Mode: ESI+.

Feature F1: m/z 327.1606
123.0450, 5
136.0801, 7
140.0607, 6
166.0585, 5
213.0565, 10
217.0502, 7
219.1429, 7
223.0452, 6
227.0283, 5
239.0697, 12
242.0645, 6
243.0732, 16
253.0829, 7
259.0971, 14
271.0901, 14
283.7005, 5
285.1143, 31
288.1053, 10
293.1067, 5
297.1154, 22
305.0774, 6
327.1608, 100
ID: Ion formula probably C20H23O4+. RT = 1.8 min

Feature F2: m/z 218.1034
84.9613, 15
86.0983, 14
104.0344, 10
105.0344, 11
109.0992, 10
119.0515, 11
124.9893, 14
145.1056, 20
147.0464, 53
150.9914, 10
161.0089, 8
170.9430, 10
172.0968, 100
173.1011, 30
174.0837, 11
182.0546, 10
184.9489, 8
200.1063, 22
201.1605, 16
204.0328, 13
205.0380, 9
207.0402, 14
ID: Ion formula probably C9H16NO5+. Some main peaks are unassigned, so the spectrum may be mixed. RT = 1.8 min

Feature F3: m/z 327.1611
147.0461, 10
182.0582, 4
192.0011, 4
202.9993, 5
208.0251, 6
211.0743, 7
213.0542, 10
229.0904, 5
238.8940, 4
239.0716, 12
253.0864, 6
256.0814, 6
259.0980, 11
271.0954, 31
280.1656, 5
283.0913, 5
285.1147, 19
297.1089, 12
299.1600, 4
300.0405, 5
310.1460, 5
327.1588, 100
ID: Ion formula probably C20H23O4+. RT = 1.8 min

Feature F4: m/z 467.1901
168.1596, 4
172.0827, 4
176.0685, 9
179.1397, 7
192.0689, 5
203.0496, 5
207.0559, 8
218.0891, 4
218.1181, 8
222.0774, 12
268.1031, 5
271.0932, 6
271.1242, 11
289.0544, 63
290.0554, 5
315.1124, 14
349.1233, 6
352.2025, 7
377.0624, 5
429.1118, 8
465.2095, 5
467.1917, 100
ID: Ion formula probably C21H32NaO10+. This ion alone may not settle the call. RT = 1.8 min

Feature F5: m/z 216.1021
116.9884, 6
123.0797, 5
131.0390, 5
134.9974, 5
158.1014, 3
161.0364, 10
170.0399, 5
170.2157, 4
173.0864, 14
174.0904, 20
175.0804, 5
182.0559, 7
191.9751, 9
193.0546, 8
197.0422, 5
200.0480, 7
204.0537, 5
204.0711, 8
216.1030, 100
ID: Ion formula probably C13H14NO2+. A better scan would help confirm this. RT = 1.8 min

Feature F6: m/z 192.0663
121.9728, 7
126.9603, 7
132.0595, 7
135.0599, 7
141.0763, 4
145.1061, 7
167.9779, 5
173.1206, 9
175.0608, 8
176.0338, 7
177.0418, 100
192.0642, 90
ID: Candidate ion formulas, none certain: C10H10NO3+ 0.78. Top candidate: [M+H]+ of C10H9NO3. RT = 1.8 min

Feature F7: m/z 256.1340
77.9538, 3
146.0612, 11 "C9H8NO+"
167.0900, 3
171.0787, 3
176.0727, 15 "C10H10NO2+ (loss of C6H8)"
180.0842, 6
184.0724, 3
189.0517, 4
196.1145, 3 "C14H14N+ (loss of C2H4O2)"
198.9102, 3
202.0848, 7
208.0779, 4 "C14H10NO+ (loss of C2H8O)"
217.0445, 6
224.1083, 14 "C15H14NO+ (loss of CH4O)"
226.0863, 26 "C14H12NO2+ (loss of C2H6)"
227.0872, 4
229.0498, 7
235.9595, 3
238.1242, 8 "C16H16NO+ (loss of H2O)"
241.1136, 4
252.9495, 3
256.1331, 100 "precursor"
ID: Ion formula probably C16H18NO2+. RT = 1.9 min.
Possible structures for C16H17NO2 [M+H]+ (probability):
  Carbazomycin A, COc1c(C)c(C)c2[nH]c3ccccc3c2c1OC 10%
  something else 90%

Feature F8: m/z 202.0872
115.0545, 6 "C9H7+ (loss of C3H5NO2)"
129.0746, 6
130.0828, 5
143.0763, 16
144.0820, 53 "C10H10N+ (loss of C2H2O2)"
145.1079, 9
148.0168, 7
152.0627, 8
154.9856, 6
167.0467, 8
170.0710, 5
172.0248, 10
172.0771, 55 "C11H10NO+ (loss of CH2O)"
173.1366, 6
174.0836, 8
174.1787, 5
185.0919, 6
187.0647, 12
189.0736, 6
196.0001, 10
200.0749, 7
202.0851, 100 "precursor"
ID: Composition C12H12NO2+; not identified further. A better scan would help confirm this. RT = 1.9 min

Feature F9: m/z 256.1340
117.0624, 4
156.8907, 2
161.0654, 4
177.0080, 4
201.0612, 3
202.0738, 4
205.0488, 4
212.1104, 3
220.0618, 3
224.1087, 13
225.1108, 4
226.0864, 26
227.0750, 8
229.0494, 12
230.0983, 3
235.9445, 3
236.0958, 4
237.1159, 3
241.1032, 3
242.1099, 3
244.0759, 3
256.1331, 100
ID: Ion formula probably C16H18NO2+. RT = 1.9 min

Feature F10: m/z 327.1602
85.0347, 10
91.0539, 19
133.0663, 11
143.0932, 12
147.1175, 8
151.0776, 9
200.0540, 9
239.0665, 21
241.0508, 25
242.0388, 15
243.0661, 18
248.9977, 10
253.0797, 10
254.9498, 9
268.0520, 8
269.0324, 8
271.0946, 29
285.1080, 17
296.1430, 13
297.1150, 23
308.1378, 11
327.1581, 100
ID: Ion formula probably C20H23O4+. RT = 1.9 min

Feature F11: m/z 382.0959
187.1115, 2
191.0360, 16 "C10H7O4+"
203.0354, 9 "C11H7O4+"
217.0927, 2
219.0656, 100 "C12H11O4+"
220.0682, 9
243.0658, 4
261.0762, 49 "C14H13O5+"
262.0818, 5
382.0973, 41 "precursor"
ID: Ion formula probably C17H20NO7S+. RT = 1.9 min

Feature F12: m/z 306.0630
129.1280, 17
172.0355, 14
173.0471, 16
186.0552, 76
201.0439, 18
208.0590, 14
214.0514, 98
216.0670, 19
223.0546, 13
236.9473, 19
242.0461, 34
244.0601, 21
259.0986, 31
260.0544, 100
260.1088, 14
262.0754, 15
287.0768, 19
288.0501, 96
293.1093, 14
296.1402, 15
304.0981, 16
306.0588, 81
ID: Precursor loses CO2 to 262.0754, CH2O2 + H2O to 242.0461. Candidate ion formulas, none certain: C14H12NO7+ 0.72. Top candidate: [M+H]+ of C14H11NO7. Under C14H12NO7+: fragment formulas: 288.0501 C14H10NO6+, 260.0544 C13H10NO5+, 244.0601 C13H10NO4+, 242.0461 C13H8NO4+, 216.0670 C12H10NO3+, 214.0514 C12H8NO3+, 186.0552 C11H8NO2+. RT = 2.0 min

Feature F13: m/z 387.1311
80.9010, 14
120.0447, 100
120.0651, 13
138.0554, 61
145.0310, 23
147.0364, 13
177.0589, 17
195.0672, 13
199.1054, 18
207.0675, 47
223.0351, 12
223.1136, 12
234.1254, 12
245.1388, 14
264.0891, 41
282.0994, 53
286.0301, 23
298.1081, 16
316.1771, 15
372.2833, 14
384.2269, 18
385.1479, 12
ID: Ion formula probably C17H23O10+. A better scan would help confirm this. Some main peaks are unassigned, so the spectrum may be mixed. RT = 2.0 min

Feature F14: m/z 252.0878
120.0815, 27 "C8H10N+ phenylalanine immonium"
146.0625, 5
188.0728, 10 "C11H10NO2+ (loss of CH2O2 + H2O)"
206.0818, 100 "C11H12NO3+ (loss of CH2O2)"
207.0856, 8
234.0769, 8 "C12H12NO4+ (loss of H2O)"
252.0889, 14 "precursor"
ID: Likely n-carboxyacetyl-d-phenylalanine, O=C(O)CC(=O)NC(Cc1ccccc1)C(=O)O (C12H13NO5, [M+H]+). RT = 2.0 min.
Possible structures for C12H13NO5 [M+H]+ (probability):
  n-carboxyacetyl-d-phenylalanine, O=C(O)CC(=O)NC(Cc1ccccc1)C(=O)O 74%
  something else 26%

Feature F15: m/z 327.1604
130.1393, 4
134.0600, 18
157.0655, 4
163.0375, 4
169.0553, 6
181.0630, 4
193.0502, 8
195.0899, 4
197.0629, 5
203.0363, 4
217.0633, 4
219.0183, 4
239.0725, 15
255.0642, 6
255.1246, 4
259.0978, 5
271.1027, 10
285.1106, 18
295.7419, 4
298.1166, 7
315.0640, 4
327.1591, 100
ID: Ion formula probably C20H23O4+. A better scan would help confirm this. RT = 2.0 min

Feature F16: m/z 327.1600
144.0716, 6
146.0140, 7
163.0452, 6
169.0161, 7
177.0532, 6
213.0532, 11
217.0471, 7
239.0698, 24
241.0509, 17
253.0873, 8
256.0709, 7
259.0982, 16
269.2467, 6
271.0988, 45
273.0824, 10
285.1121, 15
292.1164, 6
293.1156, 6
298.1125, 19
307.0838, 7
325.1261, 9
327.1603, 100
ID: Ion formula probably C20H23O4+. RT = 2.0 min

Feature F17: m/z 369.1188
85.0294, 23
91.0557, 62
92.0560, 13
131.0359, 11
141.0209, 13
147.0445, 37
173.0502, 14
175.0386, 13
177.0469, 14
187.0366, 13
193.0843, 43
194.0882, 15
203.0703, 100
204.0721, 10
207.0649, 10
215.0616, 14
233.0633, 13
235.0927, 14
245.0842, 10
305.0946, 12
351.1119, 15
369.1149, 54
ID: Precursor loses H2O to 351.1119, C6H10O5 to 207.0649. By mass alone: 91.0557 C7H7+, 85.0294 C4H5O2+. Possible markers: 91.0557 (benzyl or tropylium). RT = 2.0 min

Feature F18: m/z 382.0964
85.0296, 7 "C4H5O2+"
125.0268, 3
127.0355, 4
147.0540, 4
191.0359, 5 "C10H7O4+"
193.0546, 3
201.1607, 3
203.0283, 6
203.0745, 2
219.0656, 100 "C12H11O4+"
220.0692, 11
221.0855, 3
243.0659, 5 "C14H11O4+"
245.0854, 3
261.0769, 50 "C14H13O5+"
262.0803, 6
273.0582, 2
281.0818, 3
313.1384, 4
327.0751, 4
379.0680, 3
382.0958, 6 "precursor"
ID: Ion formula probably C17H20NO7S+. RT = 2.0 min

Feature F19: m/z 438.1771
146.0567, 8
159.1199, 8
193.0526, 72
204.0644, 26
208.0620, 7 "C10H10NO4+"
216.2583, 7
224.0709, 7 "C14H10NO2+"
229.0827, 14
243.0825, 8 "C18H11O+"
258.1139, 42 "C15H16NO3+"
259.1104, 15 "C19H15O+"
268.1331, 9 "C17H18NO2+"
276.1236, 40 "C15H18NO4+"
277.1246, 21 "C19H17O2+"
301.0415, 7
337.0824, 8
339.1066, 8 "C16H19O8+ (loss of C5H9NO)"
381.9384, 7
393.2042, 8
413.0509, 8
417.0687, 7
438.1784, 100 "precursor"
ID: Ion formula probably C21H28NO9+. A better scan would help confirm this. RT = 2.0 min

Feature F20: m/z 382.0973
121.0288, 8 "C7H5O2+"
127.0428, 13
159.1156, 4
178.0377, 6
189.0390, 6
191.0346, 12 "C10H7O4+"
199.0596, 5
203.0344, 10 "C11H7O4+"
204.0384, 6
211.0645, 6 "C7H15O5S+"
219.0658, 100 "C12H11O4+"
220.0693, 13
223.0620, 7 "C11H11O5+"
231.0525, 5
243.0712, 6 "C11H15O4S+"
261.0753, 57 "C14H13O5+"
262.0747, 6 "C10H16NO5S+"
317.9927, 5
364.1598, 5
379.0751, 5
380.0598, 5
382.0964, 8 "precursor"
ID: Likely formula C17H19NO7S ([M+H]+, ion C17H20NO7S+). RT = 2.1 min

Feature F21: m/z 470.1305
127.0352, 3
180.0675, 3
191.0784, 3
207.0567, 13
213.0426, 4
222.0772, 100 "C11H12NO4+"
223.0794, 11
224.0842, 3
307.1387, 3
434.1636, 2
470.1242, 12
ID: Likely formula C20H23NO12 ([M+H]+, ion C20H24NO12+). RT = 2.1 min

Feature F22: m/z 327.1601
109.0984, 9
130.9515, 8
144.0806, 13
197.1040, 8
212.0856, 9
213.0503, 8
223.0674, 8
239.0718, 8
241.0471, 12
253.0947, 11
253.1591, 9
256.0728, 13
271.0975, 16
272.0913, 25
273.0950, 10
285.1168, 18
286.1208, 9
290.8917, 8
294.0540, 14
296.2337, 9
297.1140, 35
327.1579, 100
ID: Ion formula probably C20H23O4+. RT = 2.1 min

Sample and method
Organism or sample type: Citrus sinensis
Acquired on: maXis 4G
Preparation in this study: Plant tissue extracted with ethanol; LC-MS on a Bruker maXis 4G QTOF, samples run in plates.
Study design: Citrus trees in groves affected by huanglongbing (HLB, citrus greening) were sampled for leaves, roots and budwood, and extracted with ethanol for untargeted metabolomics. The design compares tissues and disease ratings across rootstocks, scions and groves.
Genotype: rootstock: Swingle
Material: Roots
Hlb disease rating: 1
Strain: Hamlin
Project: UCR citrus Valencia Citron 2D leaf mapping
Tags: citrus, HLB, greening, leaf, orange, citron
